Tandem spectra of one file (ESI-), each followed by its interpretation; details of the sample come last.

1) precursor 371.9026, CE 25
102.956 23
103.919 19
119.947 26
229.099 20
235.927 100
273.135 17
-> Likely inorganic or metal-containing ion. RT 20.3 min.

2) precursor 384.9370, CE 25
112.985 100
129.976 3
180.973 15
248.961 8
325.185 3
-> Likely salt cluster ion: C6O6F9Na2-. RT 20.3 min.

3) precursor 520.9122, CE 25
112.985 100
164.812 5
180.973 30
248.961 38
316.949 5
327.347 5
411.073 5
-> Likely inorganic or metal-containing ion. RT 20.3 min.

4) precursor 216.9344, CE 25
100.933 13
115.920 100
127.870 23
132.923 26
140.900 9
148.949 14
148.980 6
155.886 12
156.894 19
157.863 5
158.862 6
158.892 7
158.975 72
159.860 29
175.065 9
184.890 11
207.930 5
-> Likely inorganic or metal-containing ion. RT 20.2 min.

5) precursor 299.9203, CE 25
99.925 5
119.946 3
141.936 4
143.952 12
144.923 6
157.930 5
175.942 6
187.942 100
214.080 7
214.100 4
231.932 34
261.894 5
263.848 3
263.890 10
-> Likely inorganic or metal-containing ion. RT 20.3 min.

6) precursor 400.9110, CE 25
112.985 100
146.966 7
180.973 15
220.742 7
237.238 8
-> Likely inorganic or metal-containing ion. RT 20.3 min.

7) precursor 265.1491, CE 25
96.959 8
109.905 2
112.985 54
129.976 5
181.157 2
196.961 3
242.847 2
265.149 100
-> Likely inorganic or metal-containing ion. RT 20.3 min.

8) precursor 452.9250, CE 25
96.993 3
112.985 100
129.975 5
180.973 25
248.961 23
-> Likely inorganic or metal-containing ion. RT 20.3 min.

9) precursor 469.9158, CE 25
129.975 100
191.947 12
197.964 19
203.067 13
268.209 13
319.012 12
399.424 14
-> Likely salt cluster ion: C6H6NO15Na6-. A better scan would help confirm this. RT 20.2 min.

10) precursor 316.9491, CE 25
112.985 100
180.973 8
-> Likely salt cluster ion: C5HO6F6Na2-. RT 20.3 min.

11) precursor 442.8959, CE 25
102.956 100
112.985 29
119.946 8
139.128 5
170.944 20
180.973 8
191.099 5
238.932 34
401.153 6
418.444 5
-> Likely inorganic or metal-containing ion. RT 20.3 min.

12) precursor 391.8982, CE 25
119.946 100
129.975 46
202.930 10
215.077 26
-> Likely inorganic or metal-containing ion. A better scan would help confirm this. RT 20.3 min.

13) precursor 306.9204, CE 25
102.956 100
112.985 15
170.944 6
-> Likely inorganic or metal-containing ion. RT 20.2 min.

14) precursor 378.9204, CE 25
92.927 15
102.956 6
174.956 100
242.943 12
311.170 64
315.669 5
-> Likely inorganic or metal-containing ion. A better scan would help confirm this. The spectrum may be mixed. RT 20.3 min.

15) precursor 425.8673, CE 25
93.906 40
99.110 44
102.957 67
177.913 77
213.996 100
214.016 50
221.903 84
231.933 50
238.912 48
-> Likely inorganic or metal-containing ion. RT 20.3 min.

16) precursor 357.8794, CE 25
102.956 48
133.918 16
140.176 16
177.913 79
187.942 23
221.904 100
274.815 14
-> Likely inorganic or metal-containing ion. RT 20.3 min.

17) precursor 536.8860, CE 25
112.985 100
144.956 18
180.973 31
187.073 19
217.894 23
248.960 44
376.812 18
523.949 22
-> Likely inorganic or metal-containing ion. RT 20.3 min.

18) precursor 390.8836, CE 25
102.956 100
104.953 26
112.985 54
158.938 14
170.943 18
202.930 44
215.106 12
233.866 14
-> Likely inorganic or metal-containing ion. RT 20.3 min.

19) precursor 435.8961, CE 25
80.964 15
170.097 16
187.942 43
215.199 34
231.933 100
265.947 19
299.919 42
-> Likely inorganic or metal-containing ion. RT 20.3 min.

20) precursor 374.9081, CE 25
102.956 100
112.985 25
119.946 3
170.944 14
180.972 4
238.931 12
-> Likely salt cluster ion: C5H5O10ClNa5-. RT 20.3 min.

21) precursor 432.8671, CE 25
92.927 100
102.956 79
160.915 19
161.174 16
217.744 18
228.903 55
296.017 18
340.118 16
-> Likely inorganic or metal-containing ion. RT 20.3 min.

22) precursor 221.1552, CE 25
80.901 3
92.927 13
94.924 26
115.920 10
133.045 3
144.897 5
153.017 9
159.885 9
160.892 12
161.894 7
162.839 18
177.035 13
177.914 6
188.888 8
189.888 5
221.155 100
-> Ion formula probably C14H21O2-. The spectrum may be mixed. RT 20.3 min.

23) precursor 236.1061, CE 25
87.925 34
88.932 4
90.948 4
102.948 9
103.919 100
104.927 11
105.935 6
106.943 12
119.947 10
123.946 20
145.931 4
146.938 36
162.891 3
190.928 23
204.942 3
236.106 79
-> Likely inorganic or metal-containing ion. The spectrum may be mixed. RT 20.3 min.

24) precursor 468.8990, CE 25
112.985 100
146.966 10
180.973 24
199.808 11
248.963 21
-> Likely salt cluster ion: C7H3O10F6Na3K-. RT 20.3 min.

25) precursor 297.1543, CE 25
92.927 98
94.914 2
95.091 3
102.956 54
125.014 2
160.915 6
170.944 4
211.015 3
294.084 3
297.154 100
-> Likely inorganic or metal-containing ion. The spectrum may be mixed. RT 20.2 min.

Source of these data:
Species: Homo sapiens
MS platform: ABI Sciex 6600 TripleTOF
Strain: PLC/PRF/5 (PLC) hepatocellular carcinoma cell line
Material: Cultured cells
Genotype: circLARP2 knockout
This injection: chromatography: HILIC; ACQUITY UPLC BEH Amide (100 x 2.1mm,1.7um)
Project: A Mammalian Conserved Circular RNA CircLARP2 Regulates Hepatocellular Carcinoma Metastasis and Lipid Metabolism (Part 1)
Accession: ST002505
